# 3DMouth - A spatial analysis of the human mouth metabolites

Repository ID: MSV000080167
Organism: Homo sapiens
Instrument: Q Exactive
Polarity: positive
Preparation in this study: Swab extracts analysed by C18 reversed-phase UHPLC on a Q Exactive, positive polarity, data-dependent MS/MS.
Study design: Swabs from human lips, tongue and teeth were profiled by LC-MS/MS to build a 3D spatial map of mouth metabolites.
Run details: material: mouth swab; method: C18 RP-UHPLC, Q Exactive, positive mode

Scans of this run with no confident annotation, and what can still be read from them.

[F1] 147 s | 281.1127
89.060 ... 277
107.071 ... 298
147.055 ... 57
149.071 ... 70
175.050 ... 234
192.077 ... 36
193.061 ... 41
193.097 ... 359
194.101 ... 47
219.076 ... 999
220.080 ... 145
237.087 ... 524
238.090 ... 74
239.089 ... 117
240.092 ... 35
By mass alone: 107.071 C4H11O3+, 89.060 C4H9O2+. Often a marker: 89.060 (polyethylene glycol unit); isomers are possible. Ranked ion formulas (unconfirmed): C13H17N2O5+, score 0.40. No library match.

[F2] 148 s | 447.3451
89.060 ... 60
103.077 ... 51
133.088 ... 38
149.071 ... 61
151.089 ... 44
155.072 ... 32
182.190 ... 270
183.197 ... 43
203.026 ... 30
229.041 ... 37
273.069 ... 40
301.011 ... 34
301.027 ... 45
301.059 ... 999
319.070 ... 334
By mass alone: 103.077 C5H11O2+, 89.060 C4H9O2+. Formula: undetermined. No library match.

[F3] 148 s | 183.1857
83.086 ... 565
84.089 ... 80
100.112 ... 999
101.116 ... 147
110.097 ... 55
Fragment formulas: 100.112 C6H14N+, 83.086 C6H11+. C11H23N2+; most likely C11H22N2 as [M+H]+. No structure assigned. Estimated probability 0.85.

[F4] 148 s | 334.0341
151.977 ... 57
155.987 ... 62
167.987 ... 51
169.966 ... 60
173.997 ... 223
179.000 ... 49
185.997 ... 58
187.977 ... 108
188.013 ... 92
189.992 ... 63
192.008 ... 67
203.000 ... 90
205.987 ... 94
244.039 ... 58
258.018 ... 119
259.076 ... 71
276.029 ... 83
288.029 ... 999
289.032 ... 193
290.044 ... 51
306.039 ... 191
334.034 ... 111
Likely iron adduct ion: FeC11H18O8+. Estimated probability 0.80.

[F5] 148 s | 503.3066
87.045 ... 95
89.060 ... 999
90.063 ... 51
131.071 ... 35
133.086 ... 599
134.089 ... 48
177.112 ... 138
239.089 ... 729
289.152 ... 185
Assigned ions: 177.112 C8H17O4+, 89.060 C4H9O2+, 87.045 C4H7O2+. [M+H]+ of C22H46O12; best candidate, uncertain: undecaethylene glycol, OCCOCCOCCOCCOCCOCCOCCOCCOCCOCCOCCO. Class: Organooxygen compounds. Estimated probability 0.61.
Candidates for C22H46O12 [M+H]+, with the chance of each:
- undecaethylene glycol, OCCOCCOCCOCCOCCOCCOCCOCCOCCOCCOCCO: 0.61
- none of these: 0.39

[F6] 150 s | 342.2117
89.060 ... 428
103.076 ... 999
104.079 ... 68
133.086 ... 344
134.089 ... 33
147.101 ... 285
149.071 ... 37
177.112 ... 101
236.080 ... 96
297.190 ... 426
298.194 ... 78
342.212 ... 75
Neutral losses: CH3NO to 297.190. Main product ions: 297.190 C13H29O7+, 103.076 C5H11O2+, 89.060 C4H9O2+. Tentatively COCCOCCOCCOCCOCCOCCOC=O or a related isomer (C14H28O8, [M+NH4]+). Estimated probability 0.51.
Candidates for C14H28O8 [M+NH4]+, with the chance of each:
- COCCOCCOCCOCCOCCOCCOC=O: 0.33
- none of these: 0.67

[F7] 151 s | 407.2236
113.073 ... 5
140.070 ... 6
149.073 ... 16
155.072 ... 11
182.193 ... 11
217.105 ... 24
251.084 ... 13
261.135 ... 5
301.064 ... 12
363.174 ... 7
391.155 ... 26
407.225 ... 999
The ion is C17H36NaO9+. This ion alone may not settle the call.

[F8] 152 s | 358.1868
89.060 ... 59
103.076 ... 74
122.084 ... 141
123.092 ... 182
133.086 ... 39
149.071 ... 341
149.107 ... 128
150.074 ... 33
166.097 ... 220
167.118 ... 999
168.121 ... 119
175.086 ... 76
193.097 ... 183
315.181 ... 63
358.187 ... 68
Peaks explained: 167.118 C9H15N2O+, 166.097 C8H12N3O+, 149.071 C8H9N2O+. C18H24N5O3+; most likely C18H23N5O3 as [M+H]+. No structure assigned. Estimated probability 0.86.

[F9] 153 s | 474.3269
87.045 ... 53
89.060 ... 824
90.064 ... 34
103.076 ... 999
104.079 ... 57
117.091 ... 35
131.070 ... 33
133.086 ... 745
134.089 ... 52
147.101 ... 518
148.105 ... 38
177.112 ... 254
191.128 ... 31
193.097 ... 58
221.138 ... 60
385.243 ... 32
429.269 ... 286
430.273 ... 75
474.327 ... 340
Neutral losses: C2H7N to 429.269. C21H48NO10+; most likely C21H44O10 as [M+NH4]+. No structure assigned. Class: Organooxygen compounds. This scan alone may not settle the call. Estimated probability 0.91.

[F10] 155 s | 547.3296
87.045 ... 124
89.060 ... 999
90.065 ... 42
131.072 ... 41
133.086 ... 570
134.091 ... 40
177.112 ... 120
Fragments: 177.112 C8H17O4+, 89.060 C4H9O2+, 87.045 C4H7O2+. Likely dodecaethylene glycol, OCCOCCOCCOCCOCCOCCOCCOCCOCCOCCOCCOCCO (C24H50O13, [M+H]+). Class: Organooxygen compounds. Estimated probability 0.84.
Candidates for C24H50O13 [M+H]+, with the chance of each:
- dodecaethylene glycol, OCCOCCOCCOCCOCCOCCOCCOCCOCCOCCOCCOCCO: 0.84
- none of these: 0.16

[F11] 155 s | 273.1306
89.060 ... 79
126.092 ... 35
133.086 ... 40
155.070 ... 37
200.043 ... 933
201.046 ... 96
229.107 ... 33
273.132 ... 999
C12H18N4NaO2+; most likely C12H18N4O2 as [M+Na]+. No structure assigned. This ion alone may not settle the call. Estimated probability 0.88.

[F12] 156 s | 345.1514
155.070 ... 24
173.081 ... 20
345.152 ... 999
Ion formula probably C14H26NaO8+. This scan alone may not settle the call. Estimated probability 0.80.

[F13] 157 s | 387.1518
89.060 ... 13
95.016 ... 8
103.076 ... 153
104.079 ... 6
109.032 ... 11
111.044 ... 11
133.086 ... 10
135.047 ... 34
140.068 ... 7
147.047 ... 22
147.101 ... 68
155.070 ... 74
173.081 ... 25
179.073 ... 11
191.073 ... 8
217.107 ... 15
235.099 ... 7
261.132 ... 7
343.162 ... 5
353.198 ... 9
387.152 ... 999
Ion formula probably C18H24N2NaO6+. This ion alone may not settle the call. Estimated probability 0.86.

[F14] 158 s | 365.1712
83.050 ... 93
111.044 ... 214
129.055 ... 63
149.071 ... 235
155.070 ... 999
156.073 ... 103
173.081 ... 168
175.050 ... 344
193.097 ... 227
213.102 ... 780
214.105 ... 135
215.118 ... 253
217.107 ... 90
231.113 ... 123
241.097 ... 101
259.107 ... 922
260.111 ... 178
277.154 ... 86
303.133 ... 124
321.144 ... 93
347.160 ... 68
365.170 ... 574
Fragments: 259.107 C14H15N2O3+, 215.118 C13H15N2O+, 213.102 C13H13N2O+, 193.097 C10H13N2O2+, 175.050 C9H7N2O2+, 149.071 C8H9N2O+. C18H25N2O6+; most likely C18H24N2O6 as [M+H]+. No structure assigned. Estimated probability 0.89.

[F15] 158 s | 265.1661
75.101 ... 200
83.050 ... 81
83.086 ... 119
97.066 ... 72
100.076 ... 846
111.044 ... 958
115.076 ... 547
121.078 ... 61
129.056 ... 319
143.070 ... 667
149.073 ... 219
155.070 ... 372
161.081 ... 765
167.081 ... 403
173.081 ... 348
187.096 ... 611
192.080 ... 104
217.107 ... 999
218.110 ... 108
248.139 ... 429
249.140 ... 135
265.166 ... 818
Neutral losses: NH3 to 248.139. Ion formula probably C13H21N4O2+. Estimated probability 0.51.

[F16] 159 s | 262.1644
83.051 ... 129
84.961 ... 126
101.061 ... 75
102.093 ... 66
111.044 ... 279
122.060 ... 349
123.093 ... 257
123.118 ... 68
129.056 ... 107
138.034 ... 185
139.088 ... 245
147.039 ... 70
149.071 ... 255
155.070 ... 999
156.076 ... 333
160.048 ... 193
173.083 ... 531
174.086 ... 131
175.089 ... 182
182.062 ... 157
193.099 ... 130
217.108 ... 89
Ion formula probably C12H24NO5+. This scan alone may not settle the call. Some main peaks are unassigned, so the spectrum may be mixed.

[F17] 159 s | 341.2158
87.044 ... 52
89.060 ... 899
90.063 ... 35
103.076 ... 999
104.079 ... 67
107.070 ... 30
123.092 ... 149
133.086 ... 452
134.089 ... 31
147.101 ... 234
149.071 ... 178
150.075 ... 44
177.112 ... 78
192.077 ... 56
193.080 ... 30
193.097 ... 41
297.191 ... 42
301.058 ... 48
Fragment formulas: 177.112 C8H17O4+, 147.101 C7H15O3+, 103.076 C5H11O2+, 89.060 C4H9O2+. Tentatively COCCOCCOCCOCCOCCOCCOCCO or a related isomer (C15H32O8, [M+H]+). Class: Organooxygen compounds. Estimated probability 0.52.
Candidates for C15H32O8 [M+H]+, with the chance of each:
- COCCOCCOCCOCCOCCOCCOCCO: 0.40
- none of these: 0.60

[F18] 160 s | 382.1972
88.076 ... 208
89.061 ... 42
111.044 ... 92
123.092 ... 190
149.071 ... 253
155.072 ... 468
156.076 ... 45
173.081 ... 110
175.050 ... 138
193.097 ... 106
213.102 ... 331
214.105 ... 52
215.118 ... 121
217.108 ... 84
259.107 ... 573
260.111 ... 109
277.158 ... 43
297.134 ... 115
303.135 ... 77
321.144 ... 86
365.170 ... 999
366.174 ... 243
Neutral losses: NH3 to 365.170. By mass alone: 88.076 C4H10NO+. Ranked ion formulas (unconfirmed): C18H28N3O6+, score 0.77. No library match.

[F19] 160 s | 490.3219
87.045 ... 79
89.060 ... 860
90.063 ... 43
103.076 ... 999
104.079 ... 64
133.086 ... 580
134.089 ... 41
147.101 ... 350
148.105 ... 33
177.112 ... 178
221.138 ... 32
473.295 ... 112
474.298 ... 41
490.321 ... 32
Neutral losses: NH3 to 473.295. Fragments: 177.112 C8H17O4+, 147.101 C7H15O3+, 103.076 C5H11O2+, 89.060 C4H9O2+. Likely COCCOCCOCCOCCOCCOCCOCCOCCOCCOCCO (C21H44O11, [M+NH4]+). Class: Organooxygen compounds. Estimated probability 0.75.
Candidates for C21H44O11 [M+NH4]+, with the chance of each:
- COCCOCCOCCOCCOCCOCCOCCOCCOCCOCCO: 0.75
- none of these: 0.25

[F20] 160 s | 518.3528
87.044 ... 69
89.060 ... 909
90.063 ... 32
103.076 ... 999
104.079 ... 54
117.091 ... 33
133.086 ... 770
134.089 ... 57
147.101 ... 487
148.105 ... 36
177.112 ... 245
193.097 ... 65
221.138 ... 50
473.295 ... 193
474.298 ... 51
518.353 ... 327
Neutral losses: C2H7N to 473.295. By mass alone: 89.060 C4H9O2+, 87.044 C4H7O2+. Often a marker: 89.060 (polyethylene glycol unit); isomers are possible. Formula: undetermined. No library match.

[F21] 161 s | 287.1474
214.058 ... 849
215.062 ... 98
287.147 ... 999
Ion formula probably C13H20N4NaO2+. This ion alone may not settle the call. Estimated probability 0.73.

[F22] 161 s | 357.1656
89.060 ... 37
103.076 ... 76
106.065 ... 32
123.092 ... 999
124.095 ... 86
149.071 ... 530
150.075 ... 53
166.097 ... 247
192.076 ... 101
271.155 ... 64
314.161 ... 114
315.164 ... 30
Neutral losses: HNCO to 314.161. Fragments: 166.097 C8H12N3O+, 149.071 C8H9N2O+, 123.092 C7H11N2+. Ion formula probably C17H21N6O3+. Estimated probability 0.53.
